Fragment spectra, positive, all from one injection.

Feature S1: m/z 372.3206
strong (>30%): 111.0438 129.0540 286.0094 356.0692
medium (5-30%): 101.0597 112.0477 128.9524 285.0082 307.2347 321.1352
Fragments with one fitting formula: 111.0438 C6H7O2+, 101.0597 C5H9O2+. No formula scored well. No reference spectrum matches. Elutes at 312 s.

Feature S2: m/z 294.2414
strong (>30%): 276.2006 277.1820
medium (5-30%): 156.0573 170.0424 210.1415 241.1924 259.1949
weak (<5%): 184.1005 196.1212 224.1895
Ion formula C18H32NO2+; adduct and structure open. This scan alone may not settle the call. Some main peaks are unassigned, so the spectrum may be mixed. Elutes at 319 s.

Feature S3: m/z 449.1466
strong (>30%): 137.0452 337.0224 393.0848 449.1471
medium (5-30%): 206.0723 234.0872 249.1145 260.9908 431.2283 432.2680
Mass differences fit C4H8 to 393.0848. Ranked ion formulas (unconfirmed): C20H25N4O6S+ (63% of fragment height). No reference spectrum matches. Elutes at 319 s.

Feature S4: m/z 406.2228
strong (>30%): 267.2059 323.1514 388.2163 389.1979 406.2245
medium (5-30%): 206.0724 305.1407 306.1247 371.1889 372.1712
Likely formula C22H32ClN3O2 ([M+H]+, ion C22H33ClN3O2+). Estimated probability 0.82. Elutes at 322 s.
Peak formulas, by exact mass: 206.0724 C12H13ClN+ | 267.2059 C15H27N2O2+ | 305.1407 C17H22ClN2O+ | 306.1247 C17H21ClNO2+ | 323.1514 C17H24ClN2O2+ loss of C5H9N | 371.1889 C22H28ClN2O+ loss of H2O + NH3 | 389.1979 C22H30ClN2O2+ loss of NH3 | 406.2245 precursor

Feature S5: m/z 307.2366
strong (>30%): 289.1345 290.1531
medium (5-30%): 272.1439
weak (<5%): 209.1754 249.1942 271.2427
Ion formula C18H31N2O2+; adduct and structure open. This scan alone may not settle the call. Some main peaks are unassigned, so the spectrum may be mixed. Elutes at 329 s.

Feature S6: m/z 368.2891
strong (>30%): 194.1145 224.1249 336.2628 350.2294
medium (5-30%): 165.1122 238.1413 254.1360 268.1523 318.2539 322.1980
Mass differences fit CH4O to 336.2628. No formula scored well. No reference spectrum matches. Elutes at 332 s.

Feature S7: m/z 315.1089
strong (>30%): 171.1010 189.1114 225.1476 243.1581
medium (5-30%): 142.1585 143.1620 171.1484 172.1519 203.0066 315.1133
No formula scored well. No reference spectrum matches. Elutes at 336 s.

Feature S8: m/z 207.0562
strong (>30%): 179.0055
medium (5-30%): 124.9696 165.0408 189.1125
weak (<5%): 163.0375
Ion formula C12H12ClO+; adduct and structure open. This scan alone may not settle the call. Some main peaks are unassigned, so the spectrum may be mixed. Elutes at 343 s.

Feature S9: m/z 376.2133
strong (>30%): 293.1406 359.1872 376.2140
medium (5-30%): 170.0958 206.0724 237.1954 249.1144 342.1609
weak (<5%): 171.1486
Likely formula C21H30ClN3O ([M+H]+, ion C21H31ClN3O+). Estimated probability 0.78. Elutes at 345 s.
Peak formulas, by exact mass: 170.0958 C12H12N+ | 171.1486 C9H19N2O+ | 206.0724 C12H13ClN+ | 237.1954 C14H25N2O+ | 249.1144 C14H18ClN2+ | 293.1406 C16H22ClN2O+ loss of C5H9N | 359.1872 C21H28ClN2O+ loss of NH3 | 376.2140 precursor

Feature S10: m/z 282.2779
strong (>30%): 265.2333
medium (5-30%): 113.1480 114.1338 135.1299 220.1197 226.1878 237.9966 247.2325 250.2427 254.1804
Ion formula probably C18H36NO+. Some main peaks are unassigned, so the spectrum may be mixed. Elutes at 347 s.

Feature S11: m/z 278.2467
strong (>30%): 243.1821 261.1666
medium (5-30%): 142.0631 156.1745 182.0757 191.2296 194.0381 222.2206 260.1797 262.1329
Ion formula C18H32NO+; adduct and structure open. This scan alone may not settle the call. Some main peaks are unassigned, so the spectrum may be mixed. Elutes at 348 s.

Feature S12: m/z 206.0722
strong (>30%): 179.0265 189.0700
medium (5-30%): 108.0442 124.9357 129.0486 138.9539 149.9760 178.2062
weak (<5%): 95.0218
Ion formula C12H13ClN+; adduct and structure open. This scan alone may not settle the call. Some main peaks are unassigned, so the spectrum may be mixed. Elutes at 351 s.

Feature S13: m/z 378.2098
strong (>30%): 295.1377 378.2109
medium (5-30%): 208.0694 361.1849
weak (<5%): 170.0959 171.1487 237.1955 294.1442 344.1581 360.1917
Mass differences fit NH3 to 361.1849. Fragments with one fitting formula: 171.1487 C9H19N2O+, 170.0959 C12H12N+. Ranked ion formulas (unconfirmed): C16H29N5NaO4+ (84% of fragment height). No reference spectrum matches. Elutes at 352 s.

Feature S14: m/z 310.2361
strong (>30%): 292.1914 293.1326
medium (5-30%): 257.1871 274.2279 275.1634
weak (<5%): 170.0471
Ion formula C18H32NO3+; adduct and structure open. This scan alone may not settle the call. Some main peaks are unassigned, so the spectrum may be mixed. Elutes at 359 s.

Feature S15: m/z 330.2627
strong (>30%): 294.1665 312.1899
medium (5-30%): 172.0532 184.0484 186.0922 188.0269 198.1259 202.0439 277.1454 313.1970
Ion formula C18H36NO4+; adduct and structure open. This scan alone may not settle the call. Some main peaks are unassigned, so the spectrum may be mixed. Elutes at 363 s.

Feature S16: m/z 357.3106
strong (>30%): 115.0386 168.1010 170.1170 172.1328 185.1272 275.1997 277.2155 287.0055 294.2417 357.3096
Ion formula probably C20H41N2O3+. Estimated probability 0.72. Elutes at 369 s.
Peak formulas, by exact mass: 115.0386 C5H7O3+ | 168.1010 C9H14NO2+ | 170.1170 C9H16NO2+ | 172.1328 C9H18NO2+ | 185.1272 C9H17N2O2+ | 294.2417 C18H32NO2+ loss of C2H9NO | 357.3096 precursor

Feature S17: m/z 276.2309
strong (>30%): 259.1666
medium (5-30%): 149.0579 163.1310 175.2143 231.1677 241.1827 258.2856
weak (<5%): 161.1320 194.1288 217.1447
Ion formula C18H30NO+; adduct and structure open. This scan alone may not settle the call. Some main peaks are unassigned, so the spectrum may be mixed. Elutes at 373 s.

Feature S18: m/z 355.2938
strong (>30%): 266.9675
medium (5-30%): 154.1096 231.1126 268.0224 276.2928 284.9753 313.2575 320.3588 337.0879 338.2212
Ion formula probably C20H39N2O3+. This scan alone may not settle the call. Elutes at 375 s.

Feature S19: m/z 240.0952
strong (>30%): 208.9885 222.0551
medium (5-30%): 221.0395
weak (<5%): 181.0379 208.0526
Ion formula probably C13H17ClNO+. The selected precursor is its M+2 isotope peak. Elutes at 377 s.

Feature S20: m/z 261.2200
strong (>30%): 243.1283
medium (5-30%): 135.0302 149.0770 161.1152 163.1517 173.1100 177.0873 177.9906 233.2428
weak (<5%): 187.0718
Ion formula C18H29O+; adduct and structure open. This scan alone may not settle the call. Some main peaks are unassigned, so the spectrum may be mixed. Elutes at 381 s.

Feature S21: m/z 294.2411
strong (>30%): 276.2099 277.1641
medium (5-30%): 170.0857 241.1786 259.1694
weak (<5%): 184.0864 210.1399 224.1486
Ion formula probably C18H32NO2+. This scan alone may not settle the call. Some main peaks are unassigned, so the spectrum may be mixed. Elutes at 384 s.

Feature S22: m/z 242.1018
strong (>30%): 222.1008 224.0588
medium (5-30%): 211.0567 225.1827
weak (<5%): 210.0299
Ion formula probably C11H16NO5+. This scan alone may not settle the call. Some main peaks are unassigned, so the spectrum may be mixed. Elutes at 387 s.

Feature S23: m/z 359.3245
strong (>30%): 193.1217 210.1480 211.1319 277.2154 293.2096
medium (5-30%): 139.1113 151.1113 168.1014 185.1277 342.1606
Fragments with one fitting formula: 151.1113 C10H15O+, 139.1113 C9H15O+. No formula scored well. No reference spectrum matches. Elutes at 398 s.

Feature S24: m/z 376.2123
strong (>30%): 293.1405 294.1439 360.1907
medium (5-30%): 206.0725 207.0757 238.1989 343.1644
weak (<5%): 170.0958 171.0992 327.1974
Ion formula probably C21H31ClN3O+. This scan alone may not settle the call. Some main peaks are unassigned, so the spectrum may be mixed. Elutes at 405 s.

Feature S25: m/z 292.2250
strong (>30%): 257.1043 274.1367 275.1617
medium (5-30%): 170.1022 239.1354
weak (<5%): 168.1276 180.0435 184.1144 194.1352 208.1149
Ion formula probably C18H30NO2+. Some main peaks are unassigned, so the spectrum may be mixed. Elutes at 407 s.

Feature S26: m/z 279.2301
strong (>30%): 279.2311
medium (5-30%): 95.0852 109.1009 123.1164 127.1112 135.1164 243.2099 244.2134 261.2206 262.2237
Ion formula C18H31O2+; adduct and structure open. Likely class: Fatty Acyls. Estimated probability 1.00. Elutes at 407 s.
Peak formulas, by exact mass: 95.0852 C7H11+ | 109.1009 C8H13+ | 123.1164 C9H15+ | 127.1112 C8H15O+ | 135.1164 C10H15+ | 243.2099 C18H27+ loss of 2 H2O | 261.2206 C18H29O+ loss of H2O | 279.2311 precursor

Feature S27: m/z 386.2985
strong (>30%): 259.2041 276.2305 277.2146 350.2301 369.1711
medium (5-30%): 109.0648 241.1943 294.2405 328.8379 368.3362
Fragments with one fitting formula: 109.0648 C7H9O+. No formula scored well. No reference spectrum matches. Elutes at 408 s.

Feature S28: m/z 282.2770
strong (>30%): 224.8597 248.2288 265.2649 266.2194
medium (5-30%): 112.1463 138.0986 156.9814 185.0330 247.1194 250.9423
Ion formula probably C18H36NO+. This scan alone may not settle the call. Some main peaks are unassigned, so the spectrum may be mixed. Elutes at 411 s.

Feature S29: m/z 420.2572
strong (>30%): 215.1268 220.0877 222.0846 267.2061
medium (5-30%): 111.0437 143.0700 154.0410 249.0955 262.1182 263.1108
Fragments with one fitting formula: 143.0700 C7H11O3+, 111.0437 C6H7O2+. No formula scored well. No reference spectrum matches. Elutes at 417 s.

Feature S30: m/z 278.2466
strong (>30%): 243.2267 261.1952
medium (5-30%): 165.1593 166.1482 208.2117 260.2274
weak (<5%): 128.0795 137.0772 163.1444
Ion formula C18H32NO+; adduct and structure open. This ion alone may not settle the call. Some main peaks are unassigned, so the spectrum may be mixed. Elutes at 422 s.

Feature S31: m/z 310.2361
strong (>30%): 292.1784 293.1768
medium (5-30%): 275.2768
Ion formula C18H32NO3+; adduct and structure open. This scan alone may not settle the call. Some main peaks are unassigned, so the spectrum may be mixed. Elutes at 423 s.

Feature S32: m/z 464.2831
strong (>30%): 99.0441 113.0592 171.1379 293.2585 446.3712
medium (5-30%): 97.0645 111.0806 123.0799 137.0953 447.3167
Fragments with one fitting formula: 171.1379 C10H19O2+, 111.0806 C7H11O+, 99.0441 C5H7O2+, 97.0645 C6H9O+. No formula scored well. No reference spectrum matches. Elutes at 426 s.

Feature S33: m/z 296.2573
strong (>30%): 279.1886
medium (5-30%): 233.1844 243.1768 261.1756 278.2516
Ion formula probably C18H34NO2+. This ion alone may not settle the call. Some main peaks are unassigned, so the spectrum may be mixed. Elutes at 435 s.

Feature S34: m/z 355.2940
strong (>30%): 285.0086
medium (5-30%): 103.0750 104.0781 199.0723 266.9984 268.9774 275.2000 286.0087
Reads as siloxane background ion. Estimated probability 0.95. Elutes at 442 s.

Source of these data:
Species: Mus musculus
Acquired on: LTQ Orbitrap Velos
Time: 6 days
Strain: C57BL/6J
Material: brain cortex
Treatment: wild-type West Nile virus
Extract: MPLEx chloroform/methanol, lipid phase
Method: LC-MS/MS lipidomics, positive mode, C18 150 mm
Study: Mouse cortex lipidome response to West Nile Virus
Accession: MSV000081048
